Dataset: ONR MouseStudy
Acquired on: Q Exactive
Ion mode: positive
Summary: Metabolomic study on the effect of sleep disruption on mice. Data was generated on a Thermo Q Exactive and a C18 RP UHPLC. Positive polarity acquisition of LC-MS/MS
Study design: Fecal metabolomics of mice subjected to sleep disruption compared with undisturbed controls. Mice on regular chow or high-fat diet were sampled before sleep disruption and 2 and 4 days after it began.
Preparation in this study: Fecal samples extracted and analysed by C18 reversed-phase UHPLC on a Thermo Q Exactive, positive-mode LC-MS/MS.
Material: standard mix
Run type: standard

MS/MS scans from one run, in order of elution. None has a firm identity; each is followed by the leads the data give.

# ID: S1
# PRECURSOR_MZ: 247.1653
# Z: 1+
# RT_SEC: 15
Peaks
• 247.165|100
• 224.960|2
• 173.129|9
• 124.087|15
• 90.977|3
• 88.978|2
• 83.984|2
Ion formula probably C11H23N2O4+. Another ion of the same compound would help confirm this. Confidence 0.51.
Annotated peaks: 247.165 = precursor; 173.129 = C8H17N2O2+

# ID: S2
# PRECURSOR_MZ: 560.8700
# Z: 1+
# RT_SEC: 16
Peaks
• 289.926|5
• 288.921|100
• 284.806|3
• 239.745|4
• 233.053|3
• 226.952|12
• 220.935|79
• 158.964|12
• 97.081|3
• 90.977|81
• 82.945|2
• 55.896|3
Reads as inorganic or metal-containing ion. Confidence 0.80.

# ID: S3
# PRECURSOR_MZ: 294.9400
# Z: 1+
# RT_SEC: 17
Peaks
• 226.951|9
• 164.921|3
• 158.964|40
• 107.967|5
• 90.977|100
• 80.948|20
Reads as inorganic or metal-containing ion. Confidence 0.80.

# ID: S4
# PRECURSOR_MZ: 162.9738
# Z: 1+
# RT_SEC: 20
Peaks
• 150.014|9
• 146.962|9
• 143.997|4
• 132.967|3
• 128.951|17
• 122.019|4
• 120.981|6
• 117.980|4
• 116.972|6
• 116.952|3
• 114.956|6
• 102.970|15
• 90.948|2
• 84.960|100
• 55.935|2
Reads as inorganic or metal-containing ion. Confidence 0.80.

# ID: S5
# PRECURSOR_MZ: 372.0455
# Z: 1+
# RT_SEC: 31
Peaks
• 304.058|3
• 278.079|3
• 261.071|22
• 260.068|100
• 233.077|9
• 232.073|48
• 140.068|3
Formula candidates: C10H19N3O6PS2+ (score 0.09, explains 95%).

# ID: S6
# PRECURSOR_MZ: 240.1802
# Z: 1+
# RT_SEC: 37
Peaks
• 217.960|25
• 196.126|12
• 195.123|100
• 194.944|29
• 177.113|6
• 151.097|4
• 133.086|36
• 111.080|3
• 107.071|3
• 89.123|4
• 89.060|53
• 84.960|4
Likely formula C10H22O5 ([M+NH4]+, ion C10H26NO5+). Class: Organooxygen compounds. Confidence 0.77.
Annotated peaks: 195.123 = C8H19O5+; 177.113 = C8H17O4+; 89.060 = C4H9O2+
Structure candidates for C10H22O5 [M+NH4]+, most likely first: 3,6,9,12-Tetraoxatetradecan-1-ol, CCOCCOCCOCCOCCO (48%); none of these (52%)

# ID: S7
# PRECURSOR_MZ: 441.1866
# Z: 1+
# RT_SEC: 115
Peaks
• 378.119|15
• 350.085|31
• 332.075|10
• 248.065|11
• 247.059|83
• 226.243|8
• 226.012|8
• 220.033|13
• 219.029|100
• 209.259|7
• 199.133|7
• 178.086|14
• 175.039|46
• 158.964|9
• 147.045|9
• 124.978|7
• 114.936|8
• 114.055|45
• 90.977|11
Fragments with one fitting formula: 114.055 C5H8NO2+.

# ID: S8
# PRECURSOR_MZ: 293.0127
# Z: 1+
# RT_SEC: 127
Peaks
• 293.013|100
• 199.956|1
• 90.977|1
Ion formula C9H10N4NaO2S2+; adduct and structure open. Another ion of the same compound would help confirm this.
